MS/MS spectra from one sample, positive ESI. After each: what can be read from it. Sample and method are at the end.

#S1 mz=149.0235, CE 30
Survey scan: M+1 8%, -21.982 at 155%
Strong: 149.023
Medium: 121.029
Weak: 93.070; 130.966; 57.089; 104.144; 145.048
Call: Tentative composition C8H5O3+. RT 4.2 min.

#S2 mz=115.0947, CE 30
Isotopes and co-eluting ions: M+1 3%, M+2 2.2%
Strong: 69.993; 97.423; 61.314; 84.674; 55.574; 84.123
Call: Tentative composition C6H12NO+. The selected precursor is its M+1 isotope peak. RT 4.2 min.

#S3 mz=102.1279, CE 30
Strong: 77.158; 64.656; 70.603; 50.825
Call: Tentative composition C6H16N+. A better scan would help confirm this. Some main peaks are unassigned, so the spectrum may be mixed. The spectrum may be mixed. RT 4.2 min.

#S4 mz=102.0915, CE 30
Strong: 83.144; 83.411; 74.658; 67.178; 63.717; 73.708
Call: Tentative composition C5H12NO+. Possibly formed in the source. Some main peaks are unassigned, so the spectrum may be mixed. The spectrum may be mixed. RT 4.3 min.

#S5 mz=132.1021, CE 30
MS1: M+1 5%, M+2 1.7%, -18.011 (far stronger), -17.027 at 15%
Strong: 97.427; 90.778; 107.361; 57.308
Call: Composition C6H14NO2+; not identified further. A better scan would help confirm this. Some main peaks are unassigned, so the spectrum may be mixed. RT 4.3 min.

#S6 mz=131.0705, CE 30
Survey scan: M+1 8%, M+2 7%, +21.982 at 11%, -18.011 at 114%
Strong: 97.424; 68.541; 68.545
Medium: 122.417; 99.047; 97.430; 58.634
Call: Tentative composition C6H11O3+. A better scan would help confirm this. Some main peaks are unassigned, so the spectrum may be mixed. RT 4.3 min.

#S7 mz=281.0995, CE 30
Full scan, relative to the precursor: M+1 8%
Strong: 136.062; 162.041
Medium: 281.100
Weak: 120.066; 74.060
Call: Tentatively 3-hydroxy-2-(7H-purin-6-ylcarbamoylamino)butanoic acid, CC(O)C(NC(=O)Nc1ncnc2nc[nH]c12)C(=O)O (C10H12N6O4, [M+H]+). RT 4.3 min.
Ranked candidates for C10H12N6O4 [M+H]+: 3-hydroxy-2-(7H-purin-6-ylcarbamoylamino)butanoic acid, CC(O)C(NC(=O)Nc1ncnc2nc[nH]c12)C(=O)O 66% | not listed 34%
Fragment ions: 281.100 = C10H13N6O4+ precursor | 162.041 = C6H4N5O+ | 136.062 = C5H6N5+ | 120.066 = C4H10NO3+

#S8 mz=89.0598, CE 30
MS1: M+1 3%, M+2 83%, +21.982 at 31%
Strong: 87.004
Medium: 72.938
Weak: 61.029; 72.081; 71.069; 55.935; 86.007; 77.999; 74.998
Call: Composition C4H9O2+; not identified further. A better scan would help confirm this. Some main peaks are unassigned, so the spectrum may be mixed. RT 4.3 min.

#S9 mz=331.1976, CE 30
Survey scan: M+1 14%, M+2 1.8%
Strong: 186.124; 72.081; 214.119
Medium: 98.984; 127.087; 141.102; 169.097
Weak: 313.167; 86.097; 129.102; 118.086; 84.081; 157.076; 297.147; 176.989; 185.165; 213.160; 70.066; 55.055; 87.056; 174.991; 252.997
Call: [M+H]+ of C14H26N4O5; a weak lead is Asn-Val-Val, CC(C)C(NC(=O)C(NC(=O)C(N)CC(N)=O)C(C)C)C(=O)O or something close to it. RT 4.3 min.
Ranked candidates for C14H26N4O5 [M+H]+: Asn-Val-Val, CC(C)C(NC(=O)C(NC(=O)C(N)CC(N)=O)C(C)C)C(=O)O 54% | not listed 46%
Fragment ions: 214.119 = C9H16N3O3+ | 213.160 = C11H21N2O2+ | 186.124 = C8H16N3O2+ | 185.165 = C10H21N2O+ | 169.097 = C8H13N2O2+ | 157.076 = C10H9N2+ | 141.102 = C7H13N2O+ | 129.102 = C6H13N2O+ | 127.087 = C6H11N2O+ | 118.086 = C5H12NO2+ | 87.056 = C3H7N2O+ | 86.097 = C5H12N+ | 84.081 = C5H10N+ | 72.081 = C4H10N+ | 70.066 = C4H8N+ | 55.055 = C4H7+

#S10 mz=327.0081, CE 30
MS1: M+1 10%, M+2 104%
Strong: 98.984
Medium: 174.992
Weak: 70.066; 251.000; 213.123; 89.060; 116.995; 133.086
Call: Tentative composition C9H19Cl3O4P+. A better scan would help confirm this. RT 4.3 min.
Ranked candidates for C9H18Cl3O4P [M+H]+: Tris(2-chloropropyl) phosphate, CC(Cl)COP(=O)(OCC(C)Cl)OCC(C)Cl 28% | Tris(1-chloro-2-propyl)phosphate, CC(CCl)OP(=O)(OC(C)CCl)OC(C)CCl 12% | bis(1-chloropropan-2-yl) 2-chloropropyl phosphate, CC(Cl)COP(=O)(OC(C)CCl)OC(C)CCl 4% | 1-chloropropan-2-yl bis(2-chloropropyl) phosphate, CC(Cl)COP(=O)(OCC(C)Cl)OC(C)CCl 3% | Tris(3-chloropropyl) phosphate, O=P(OCCCCl)(OCCCCl)OCCCCl 3% | not listed 50%

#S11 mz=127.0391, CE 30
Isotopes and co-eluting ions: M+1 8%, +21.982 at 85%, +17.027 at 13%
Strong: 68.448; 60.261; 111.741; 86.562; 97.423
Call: Tentative composition C6H7O3+. This ion alone may not settle the call. Some main peaks are unassigned, so the spectrum may be mixed. RT 4.4 min.

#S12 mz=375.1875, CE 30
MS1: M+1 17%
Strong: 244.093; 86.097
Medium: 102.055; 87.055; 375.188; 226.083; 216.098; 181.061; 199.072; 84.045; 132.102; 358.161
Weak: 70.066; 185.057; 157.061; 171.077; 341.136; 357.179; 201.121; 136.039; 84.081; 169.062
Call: [M+H]+ of C15H26N4O7; a weak lead is Asn-Glu-Ile, CCC(C)C(NC(=O)C(CCC(=O)O)NC(=O)C(N)CC(N)=O)C(=O)O or something close to it. RT 4.4 min.
Ranked candidates for C15H26N4O7 [M+H]+: Asn-Glu-Ile, CCC(C)C(NC(=O)C(CCC(=O)O)NC(=O)C(N)CC(N)=O)C(=O)O 34% | Asn-Glu-Leu, CC(C)CC(NC(=O)C(CCC(=O)O)NC(=O)C(N)CC(N)=O)C(=O)O 3% | not listed 63%
Fragment ions: 375.188 = C15H27N4O7+ precursor | 358.161 = C15H24N3O7+ | 244.093 = C9H14N3O5+ | 226.083 = C9H12N3O4+ | 216.098 = C8H14N3O4+ | 199.072 = C8H11N2O4+ | 181.061 = C8H9N2O3+ | 171.077 = C7H11N2O3+ | 157.061 = C6H9N2O3+ | 136.039 = C7H6NO2+ | 132.102 = C6H14NO2+ | 102.055 = C4H8NO2+ | 87.055 = C3H7N2O+ | 86.097 = C5H12N+ | 84.081 = C5H10N+ | 84.045 = C4H6NO+ | 70.066 = C4H8N+

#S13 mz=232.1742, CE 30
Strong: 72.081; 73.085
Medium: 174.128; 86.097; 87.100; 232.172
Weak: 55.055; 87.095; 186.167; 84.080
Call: Likely formula C11H22N2O3 ([M+H]+, ion C11H23N2O3+). Likely class: Carboxylic acids and derivatives. The selected precursor is its M+1 isotope peak. RT 4.4 min.

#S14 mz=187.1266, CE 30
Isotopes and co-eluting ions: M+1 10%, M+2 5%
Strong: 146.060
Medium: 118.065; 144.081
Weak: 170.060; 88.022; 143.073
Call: Tentative composition C9H19N2S+. This spectrum alone may not be enough to confirm it. Some main peaks are unassigned, so the spectrum may be mixed. RT 4.4 min.

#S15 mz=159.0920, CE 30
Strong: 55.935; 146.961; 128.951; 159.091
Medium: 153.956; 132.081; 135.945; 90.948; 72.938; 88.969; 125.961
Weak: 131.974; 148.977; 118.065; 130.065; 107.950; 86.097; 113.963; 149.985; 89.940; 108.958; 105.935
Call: Likely inorganic or metal-containing ion. The spectrum may be mixed. RT 4.4 min.

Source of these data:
Acquired on: Thermo Scientific Q Exactive Plus
